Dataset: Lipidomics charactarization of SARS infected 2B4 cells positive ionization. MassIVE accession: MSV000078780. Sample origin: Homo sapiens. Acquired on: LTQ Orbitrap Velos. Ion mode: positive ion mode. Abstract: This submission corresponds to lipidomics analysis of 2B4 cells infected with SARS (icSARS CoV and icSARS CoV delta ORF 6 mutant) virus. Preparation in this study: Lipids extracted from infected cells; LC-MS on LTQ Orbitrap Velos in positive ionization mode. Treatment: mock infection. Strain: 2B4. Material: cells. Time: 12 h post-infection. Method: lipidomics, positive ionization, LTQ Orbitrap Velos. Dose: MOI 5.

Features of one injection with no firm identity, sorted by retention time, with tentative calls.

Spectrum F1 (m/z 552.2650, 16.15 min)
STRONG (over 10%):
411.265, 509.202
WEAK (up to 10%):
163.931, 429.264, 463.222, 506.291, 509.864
The ion is C26H44NNaO8P+. A better scan would help confirm this. Some main peaks are unassigned, so the spectrum may be mixed.

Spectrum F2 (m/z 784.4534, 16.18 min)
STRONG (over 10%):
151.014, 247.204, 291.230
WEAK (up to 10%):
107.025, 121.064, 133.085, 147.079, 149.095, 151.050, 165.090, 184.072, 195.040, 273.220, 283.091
Low-mass fragments fit 133.085 C6H13O3+, 121.064 C8H9O+.

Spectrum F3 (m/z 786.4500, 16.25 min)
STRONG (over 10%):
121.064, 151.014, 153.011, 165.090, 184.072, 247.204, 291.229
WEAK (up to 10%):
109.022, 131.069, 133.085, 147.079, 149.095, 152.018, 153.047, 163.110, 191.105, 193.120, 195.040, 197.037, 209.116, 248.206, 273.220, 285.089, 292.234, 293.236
Low-mass fragments fit 133.085 C6H13O3+, 121.064 C8H9O+.

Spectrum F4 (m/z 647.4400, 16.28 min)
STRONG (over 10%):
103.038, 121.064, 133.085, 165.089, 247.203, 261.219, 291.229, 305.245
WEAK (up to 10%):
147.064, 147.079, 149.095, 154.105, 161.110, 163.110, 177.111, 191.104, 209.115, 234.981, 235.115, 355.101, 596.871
Low-mass fragments fit 149.095 C10H13O+, 133.085 C6H13O3+, 121.064 C8H9O+, 103.038 C4H7O3+.

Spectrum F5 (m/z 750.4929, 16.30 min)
STRONG (over 10%):
235.058 [C12H11O5+], 247.152 [C12H23O5+], 249.050, 291.166, 293.110, 335.211, 364.216 [C28H28+•], 387.244, 390.214, 607.334, 732.466, 733.468 [C38H69O13+ loss of NH3]
WEAK (up to 10%):
161.004, 175.079, 205.026, 255.095, 273.224, 279.095, 299.128, 305.180, 317.207, 323.142, 337.036 [C11H13O12+], 361.246, 381.141, 392.306, 425.184, 690.497
The ion is C38H72NO13+. Likely class: Phenol ethers. A better scan would help confirm this. (p = 0.96)

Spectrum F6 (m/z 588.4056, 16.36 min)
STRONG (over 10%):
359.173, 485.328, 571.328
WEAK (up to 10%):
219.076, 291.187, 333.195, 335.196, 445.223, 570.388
Ion formula probably C31H58NO9+. A better scan would help confirm this.

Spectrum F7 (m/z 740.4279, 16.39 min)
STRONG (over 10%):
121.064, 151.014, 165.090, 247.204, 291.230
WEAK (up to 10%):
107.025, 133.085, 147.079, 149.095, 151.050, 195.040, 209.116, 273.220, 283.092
Low-mass fragments fit 133.085 C6H13O3+, 121.064 C8H9O+. Tentative formulas, best first: C35H67NO13P+ 0.24; C40H63NNaO10+ 0.10.

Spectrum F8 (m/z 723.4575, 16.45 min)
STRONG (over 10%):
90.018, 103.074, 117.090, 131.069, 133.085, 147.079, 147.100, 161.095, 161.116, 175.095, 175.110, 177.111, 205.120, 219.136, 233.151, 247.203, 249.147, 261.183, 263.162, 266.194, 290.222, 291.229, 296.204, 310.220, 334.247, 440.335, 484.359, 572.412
Low-mass fragments fit 161.116 C8H17O3+, 133.085 C6H13O3+, 117.090 C6H13O2+, 103.074 C5H11O2+. Tentative formulas, best first: C35H67N2O13+ 0.24.

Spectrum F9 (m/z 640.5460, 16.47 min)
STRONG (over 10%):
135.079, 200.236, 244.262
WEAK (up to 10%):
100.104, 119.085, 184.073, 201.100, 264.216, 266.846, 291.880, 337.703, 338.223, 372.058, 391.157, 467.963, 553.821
Tentative formulas, best first: C38H74NO6+ 0.80. If C38H74NO6+: main product ions: 244.262 C15H34NO+, 200.236 C13H30N+, 135.079 C9H11O+, 119.085 C9H11+.

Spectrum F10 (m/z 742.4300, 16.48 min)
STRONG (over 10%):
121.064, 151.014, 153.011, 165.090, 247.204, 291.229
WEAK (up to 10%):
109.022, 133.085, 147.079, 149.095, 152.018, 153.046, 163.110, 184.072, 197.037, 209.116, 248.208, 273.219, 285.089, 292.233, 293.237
Low-mass fragments fit 133.085 C6H13O3+, 121.064 C8H9O+.

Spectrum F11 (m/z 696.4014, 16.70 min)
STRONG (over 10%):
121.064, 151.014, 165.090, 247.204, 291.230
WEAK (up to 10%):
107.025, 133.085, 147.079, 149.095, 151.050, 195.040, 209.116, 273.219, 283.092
Low-mass fragments fit 133.085 C6H13O3+, 121.064 C8H9O+. Tentative formulas, best first: C33H63NO12P+ 0.27.

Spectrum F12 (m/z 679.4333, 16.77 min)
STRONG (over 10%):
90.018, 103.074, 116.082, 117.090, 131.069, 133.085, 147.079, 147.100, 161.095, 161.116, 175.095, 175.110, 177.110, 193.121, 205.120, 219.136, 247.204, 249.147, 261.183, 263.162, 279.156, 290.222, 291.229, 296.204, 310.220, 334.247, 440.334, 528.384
Low-mass fragments fit 147.100 C7H15O3+, 133.085 C6H13O3+, 131.069 C6H11O3+, 117.090 C6H13O2+, 103.074 C5H11O2+.

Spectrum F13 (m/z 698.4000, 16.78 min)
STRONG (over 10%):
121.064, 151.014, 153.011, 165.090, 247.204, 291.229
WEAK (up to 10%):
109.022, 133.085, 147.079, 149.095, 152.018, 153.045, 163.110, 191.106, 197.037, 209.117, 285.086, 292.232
Low-mass fragments fit 133.085 C6H13O3+, 121.064 C8H9O+.

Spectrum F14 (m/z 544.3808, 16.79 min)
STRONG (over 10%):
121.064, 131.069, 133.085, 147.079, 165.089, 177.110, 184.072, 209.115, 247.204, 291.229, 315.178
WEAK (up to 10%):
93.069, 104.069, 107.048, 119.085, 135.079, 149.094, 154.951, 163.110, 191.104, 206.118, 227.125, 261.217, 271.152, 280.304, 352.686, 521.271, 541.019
Tentative formulas, best first: C29H54NO8+ 0.76. If C29H54NO8+: peaks explained: 315.178 C16H27O6+, 291.229 C19H31O2+, 271.152 C14H23O5+, 247.204 C17H27O+, 227.125 C12H19O4+, 209.115 C12H17O3+, 165.089 C10H13O2+, 163.110 C11H15O+, 149.094 C10H13O+, 147.079 C10H11O+, 135.079 C9H11O+, 131.069 C6H11O3+, 121.064 C8H9O+, 93.069 C7H9+.

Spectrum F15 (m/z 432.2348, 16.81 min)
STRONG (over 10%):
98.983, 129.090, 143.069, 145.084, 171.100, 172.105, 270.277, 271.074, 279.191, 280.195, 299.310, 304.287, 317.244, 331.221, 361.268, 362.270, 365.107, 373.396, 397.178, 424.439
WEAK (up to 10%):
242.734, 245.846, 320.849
Ion formula probably C24H34NO6+. A better scan would help confirm this.
